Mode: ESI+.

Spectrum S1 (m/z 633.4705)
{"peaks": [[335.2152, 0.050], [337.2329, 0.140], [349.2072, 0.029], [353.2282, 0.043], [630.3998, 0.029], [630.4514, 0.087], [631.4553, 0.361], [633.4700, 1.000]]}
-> Likely formula C36H66O7 ([M+Na]+, ion C36H66NaO7+). Retention time: 8.5 min.

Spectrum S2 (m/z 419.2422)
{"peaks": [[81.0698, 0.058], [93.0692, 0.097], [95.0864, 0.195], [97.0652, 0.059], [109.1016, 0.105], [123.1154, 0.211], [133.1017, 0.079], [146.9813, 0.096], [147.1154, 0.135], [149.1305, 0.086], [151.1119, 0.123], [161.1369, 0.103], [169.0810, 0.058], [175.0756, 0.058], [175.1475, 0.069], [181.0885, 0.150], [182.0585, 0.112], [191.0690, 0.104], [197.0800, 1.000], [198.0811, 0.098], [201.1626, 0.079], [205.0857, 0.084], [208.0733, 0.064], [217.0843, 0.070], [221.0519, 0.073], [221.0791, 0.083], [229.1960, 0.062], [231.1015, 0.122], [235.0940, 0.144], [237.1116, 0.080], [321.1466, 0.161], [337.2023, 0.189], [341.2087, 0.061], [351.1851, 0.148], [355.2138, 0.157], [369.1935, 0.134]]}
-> Tentative composition C24H35O6+. Retention time: 7.3 min.

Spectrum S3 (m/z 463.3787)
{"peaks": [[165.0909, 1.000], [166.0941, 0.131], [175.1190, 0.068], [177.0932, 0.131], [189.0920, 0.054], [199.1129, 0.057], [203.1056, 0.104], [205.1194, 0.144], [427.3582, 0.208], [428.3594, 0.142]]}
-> Mass differences fit 2 H2O to 427.3582. Formula candidates: C29H51O4+ 0.52. The first would be C29H50O4 as [M+H]+. Retention time: 8.6 min.

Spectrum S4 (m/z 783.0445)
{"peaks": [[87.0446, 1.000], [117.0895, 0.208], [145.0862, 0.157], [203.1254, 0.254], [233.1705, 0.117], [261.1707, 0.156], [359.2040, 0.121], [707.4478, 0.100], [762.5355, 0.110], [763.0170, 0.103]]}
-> Low-mass fragments fit 145.0862 C7H13O3+, 87.0446 C4H7O2+. Retention time: 10.2 min.

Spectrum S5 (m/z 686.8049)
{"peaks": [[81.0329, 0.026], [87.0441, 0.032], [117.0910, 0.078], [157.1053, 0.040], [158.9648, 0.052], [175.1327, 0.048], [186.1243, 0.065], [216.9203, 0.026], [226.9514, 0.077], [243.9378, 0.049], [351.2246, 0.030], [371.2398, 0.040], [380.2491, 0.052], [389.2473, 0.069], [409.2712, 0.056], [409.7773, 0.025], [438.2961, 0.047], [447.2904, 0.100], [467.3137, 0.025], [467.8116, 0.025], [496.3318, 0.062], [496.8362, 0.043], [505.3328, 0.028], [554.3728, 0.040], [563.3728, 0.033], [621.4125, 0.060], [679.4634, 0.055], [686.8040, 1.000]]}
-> Low-mass fragments fit 117.0910 C6H13O2+, 87.0441 C4H7O2+. Retention time: 12.1 min.

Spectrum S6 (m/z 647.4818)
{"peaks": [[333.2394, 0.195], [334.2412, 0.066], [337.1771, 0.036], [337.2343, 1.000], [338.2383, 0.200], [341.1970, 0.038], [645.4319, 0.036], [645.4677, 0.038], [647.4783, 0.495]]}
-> Formula candidates: C34H67N2O9+ 0.11. Retention time: 8.8 min.

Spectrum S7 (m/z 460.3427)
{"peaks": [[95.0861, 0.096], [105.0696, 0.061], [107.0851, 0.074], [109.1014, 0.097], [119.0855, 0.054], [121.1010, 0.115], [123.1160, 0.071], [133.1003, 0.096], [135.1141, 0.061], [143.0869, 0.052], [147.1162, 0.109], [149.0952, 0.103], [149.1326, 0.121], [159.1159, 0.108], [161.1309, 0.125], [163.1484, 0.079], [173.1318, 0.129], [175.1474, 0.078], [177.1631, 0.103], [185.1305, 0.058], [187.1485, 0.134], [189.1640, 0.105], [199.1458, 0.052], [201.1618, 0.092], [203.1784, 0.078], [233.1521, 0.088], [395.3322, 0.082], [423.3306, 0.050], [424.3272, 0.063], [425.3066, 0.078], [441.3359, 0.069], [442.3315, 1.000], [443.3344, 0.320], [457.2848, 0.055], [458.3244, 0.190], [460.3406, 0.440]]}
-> Mass differences fit H2O to 442.3315. Tentative composition C28H46NO4+. (p = 0.75). Retention time: 6.7 min.

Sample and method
Species: Mus musculus
Mass spectrometer: maXis
Preparation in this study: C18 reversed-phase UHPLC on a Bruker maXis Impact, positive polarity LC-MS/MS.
Study design: Mouse samples analysed by C18 reversed-phase LC-MS/MS in 96-well plate format as part of a SEED project.
Method: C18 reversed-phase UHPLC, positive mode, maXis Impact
Study: SEED - select analysis files
Accession: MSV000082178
